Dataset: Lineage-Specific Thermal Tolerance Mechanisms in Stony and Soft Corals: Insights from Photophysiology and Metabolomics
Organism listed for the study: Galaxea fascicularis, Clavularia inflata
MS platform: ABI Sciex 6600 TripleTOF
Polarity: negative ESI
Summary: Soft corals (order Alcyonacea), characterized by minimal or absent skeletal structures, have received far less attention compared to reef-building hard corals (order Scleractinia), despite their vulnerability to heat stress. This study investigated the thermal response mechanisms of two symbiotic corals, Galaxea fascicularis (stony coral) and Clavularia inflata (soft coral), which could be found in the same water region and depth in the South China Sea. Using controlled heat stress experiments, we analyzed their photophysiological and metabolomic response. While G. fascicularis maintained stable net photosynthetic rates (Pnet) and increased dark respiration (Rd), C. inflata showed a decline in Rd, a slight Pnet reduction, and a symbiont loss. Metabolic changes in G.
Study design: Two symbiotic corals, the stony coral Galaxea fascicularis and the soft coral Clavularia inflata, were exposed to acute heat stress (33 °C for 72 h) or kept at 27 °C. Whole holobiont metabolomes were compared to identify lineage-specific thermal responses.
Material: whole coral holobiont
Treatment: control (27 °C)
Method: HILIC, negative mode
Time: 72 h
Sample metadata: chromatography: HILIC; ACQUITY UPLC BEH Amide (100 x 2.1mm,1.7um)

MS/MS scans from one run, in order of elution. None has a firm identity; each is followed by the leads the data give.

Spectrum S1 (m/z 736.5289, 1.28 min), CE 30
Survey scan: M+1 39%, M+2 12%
Major: 736.5279 [C42H74NO9- (precursor)]. Moderate: 556.4692 [C36H62NO3- (C6H12O6 lost)] 662.4736. Minor: 59.0147 [C2H3O2-] 89.0250 [C3H5O3-] 101.0249 [C4H5O3-] 119.0348 [C4H7O4-] 149.0411 161.0407 161.0485 179.0559 [C6H11O6-] 303.2267 574.4623.
ID: Tentative composition C42H74NO9-.

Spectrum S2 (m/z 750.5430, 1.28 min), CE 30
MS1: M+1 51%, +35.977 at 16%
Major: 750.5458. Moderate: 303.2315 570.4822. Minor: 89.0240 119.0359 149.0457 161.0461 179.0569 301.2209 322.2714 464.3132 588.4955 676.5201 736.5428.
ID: Losses from the precursor: C6H10O5 to 588.4955, C6H12O6 to 570.4822. Low-mass fragments fit 89.0240 C3H5O3-. Often a marker: 89.0240 (lactate); isomers are possible.

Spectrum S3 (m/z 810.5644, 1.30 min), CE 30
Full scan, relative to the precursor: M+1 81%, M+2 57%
Major: 750.5479 [C43H76NO9- (C2H4O2 lost)]. Minor: 570.4811 757.5075.
ID: Ion C45H80NO11-, likely [M+CH3COO]- of C43H77NO9; structure open.

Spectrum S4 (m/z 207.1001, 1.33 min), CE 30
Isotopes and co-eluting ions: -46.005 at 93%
Major: 44.9989 [CHO2- (C11H14O lost)] 59.0131 [C2H3O2- (C10H12O lost)] 87.0060 133.0661 [C9H9O- (C3H6O2 lost)]. Moderate: 41.9993 43.0183 [C2H3O- (C10H12O2 lost)] 125.0338.
ID: Tentative composition C12H15O3-. This scan alone may not settle the call.

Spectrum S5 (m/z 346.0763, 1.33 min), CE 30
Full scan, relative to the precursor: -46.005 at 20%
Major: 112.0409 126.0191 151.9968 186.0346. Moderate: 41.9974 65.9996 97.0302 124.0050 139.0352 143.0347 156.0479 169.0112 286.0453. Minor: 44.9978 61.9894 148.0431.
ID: Low-mass fragments fit 112.0409 C5H6NO2-.

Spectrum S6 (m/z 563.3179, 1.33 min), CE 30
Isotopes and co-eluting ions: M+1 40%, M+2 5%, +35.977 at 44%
Major: 253.0887 [C16H13O3-] 275.1959 327.2342 [C22H31O2-]. Moderate: 275.2087 283.2315 283.2496 365.2459 [C25H33O2- (C6H14O7 lost)] 365.2714 [C22H37O4- (C9H10O5 lost)].
ID: Tentative composition C31H47O9-. This scan alone may not settle the call.

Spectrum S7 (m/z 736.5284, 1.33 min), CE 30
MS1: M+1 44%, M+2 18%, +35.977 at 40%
Major: 736.5315 [C42H74NO9- (precursor)]. Moderate: 89.0222 179.0573 [C6H11O6-] 556.4630. Minor: 59.0139 [C2H3O2-] 71.0129 101.0231 [C4H5O3-] 113.0240 [C5H5O3-] 119.0341 [C4H7O4-] 143.0359 [C6H7O4-] 149.0453 161.0460 [C6H9O5-] 303.2372 350.2727 574.4778 [C36H64NO4- (C6H10O5 lost)] 662.4568.
ID: Tentative composition C42H74NO9-. Class: Sphingolipids.

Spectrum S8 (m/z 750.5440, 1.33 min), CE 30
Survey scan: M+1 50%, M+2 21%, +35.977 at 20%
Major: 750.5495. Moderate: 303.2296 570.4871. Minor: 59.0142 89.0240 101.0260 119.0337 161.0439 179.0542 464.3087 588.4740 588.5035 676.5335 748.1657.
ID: Formula candidates: C43H77NO7P- 0.44. Losses from the precursor: C6H12O6 to 570.4871.

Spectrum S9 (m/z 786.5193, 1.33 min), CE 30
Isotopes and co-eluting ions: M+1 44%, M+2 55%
Major: 750.5473 [C43H76NO9- (HCl lost)] 786.5280 [C43H77ClNO9- (precursor)]. Minor: 570.4949 [C35H69ClNO2-] 750.6838.
ID: Tentative composition C43H77ClNO9-.

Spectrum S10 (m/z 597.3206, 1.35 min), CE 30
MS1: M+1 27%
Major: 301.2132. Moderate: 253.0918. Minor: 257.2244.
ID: Formula candidates: C31H49O11- 0.19.

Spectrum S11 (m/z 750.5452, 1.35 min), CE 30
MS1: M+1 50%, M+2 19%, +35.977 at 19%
Major: 750.5468 [C43H76NO9- (precursor)]. Moderate: 303.2304 [C20H31O2-] 570.4863 [C37H64NO3- (C6H12O6 lost)]. Minor: 59.0142 [C2H3O2-] 89.0240 [C3H5O3-] 101.0235 [C4H5O3-] 119.0340 [C4H7O4-] 143.0341 161.0453 [C6H9O5-] 179.0544 [C6H11O6-] 464.3114 588.4962 [C37H66NO4- (C6H10O5 lost)].
ID: Tentative composition C43H76NO9-. This ion alone may not settle the call.

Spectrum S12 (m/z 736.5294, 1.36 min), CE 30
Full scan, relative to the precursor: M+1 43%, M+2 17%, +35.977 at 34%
Major: 736.5306 [C42H74NO9- (precursor)]. Moderate: 89.0243 [C3H5O3-] 179.0538 [C6H11O6-] 556.4660. Minor: 59.0150 [C2H3O2-] 71.0152 101.0238 [C4H5O3-] 113.0235 [C5H5O3-] 119.0331 [C4H7O4-] 143.0341 [C6H7O4-] 161.0451 [C6H9O5-] 227.2054 322.2747 [C20H36NO2-] 574.4801 [C36H64NO4- (C6H10O5 lost)] 662.4062 734.1547.
ID: Tentative composition C42H74NO9-. Class: Sphingolipids.

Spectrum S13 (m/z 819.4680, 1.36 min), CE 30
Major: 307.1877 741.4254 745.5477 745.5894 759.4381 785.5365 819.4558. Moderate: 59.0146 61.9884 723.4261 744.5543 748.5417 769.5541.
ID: Losses from the precursor: C6H6 to 741.4254. Low-mass fragments fit 59.0146 C2H3O2-. The spectrum may be mixed.

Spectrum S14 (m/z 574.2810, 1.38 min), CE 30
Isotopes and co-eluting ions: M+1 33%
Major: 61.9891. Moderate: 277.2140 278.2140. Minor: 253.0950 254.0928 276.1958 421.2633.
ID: Formula candidates: C27H44NO12- 0.34; C34H40NO7- 0.29.

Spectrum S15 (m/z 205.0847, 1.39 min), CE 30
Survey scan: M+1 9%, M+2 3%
Major: 41.0038 [C2HO- (C10H12O2 lost)] 59.0139 [C2H3O2- (C10H10O lost)] 61.9861 71.0136 [C3H3O2- (C9H10O lost)] 83.0122 [C4H3O2- (C8H10O lost)] 87.0061 112.9863 161.0946. Moderate: 41.9987 43.0165 73.0293 [C3H5O2- (C9H8O lost)] 73.9985 94.9781.
ID: Tentative composition C12H13O3-. This ion alone may not settle the call.

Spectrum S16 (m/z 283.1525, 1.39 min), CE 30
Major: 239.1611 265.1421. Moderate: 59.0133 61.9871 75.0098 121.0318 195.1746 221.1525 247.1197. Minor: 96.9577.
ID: Ion formula C15H23O5-; adduct and structure open. This scan alone may not settle the call. The spectrum may be mixed.

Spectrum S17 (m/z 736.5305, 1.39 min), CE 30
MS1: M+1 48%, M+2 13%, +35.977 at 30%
Major: 736.5372 [C42H74NO9- (precursor)]. Moderate: 179.0545 [C6H11O6-] 556.4677 [C36H62NO3- (C6H12O6 lost)]. Minor: 59.0138 [C2H3O2-] 71.0136 [C3H3O2-] 89.0252 [C3H5O3-] 101.0232 [C4H5O3-] 113.0251 [C5H5O3-] 119.0350 [C4H7O4-] 131.0387 143.0340 [C6H7O4-] 149.0459 [C5H9O5-] 161.0441 [C6H9O5-] 303.2351 [C20H31O2-] 322.2788 556.4844 [C40H62N- (C2H12O9 lost)] 574.4767 [C36H64NO4- (C6H10O5 lost)] 662.4208 734.1890.
ID: Tentative composition C42H74NO9-.

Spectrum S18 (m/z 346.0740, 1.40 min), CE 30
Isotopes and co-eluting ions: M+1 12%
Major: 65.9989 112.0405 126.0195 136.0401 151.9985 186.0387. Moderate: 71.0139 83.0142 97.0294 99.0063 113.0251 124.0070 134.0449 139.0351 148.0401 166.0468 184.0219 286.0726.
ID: Low-mass fragments fit 113.0251 C5H5O3-, 83.0142 C4H3O2-, 71.0139 C3H3O2-.

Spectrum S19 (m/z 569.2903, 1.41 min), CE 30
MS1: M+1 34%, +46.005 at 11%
Major: 253.0906 [C9H17O8-] 273.1817. Moderate: 229.1958 [C17H25-].
ID: A weak lead: MGMG 18:5, C27H42O9, [M+CH3COO]-.
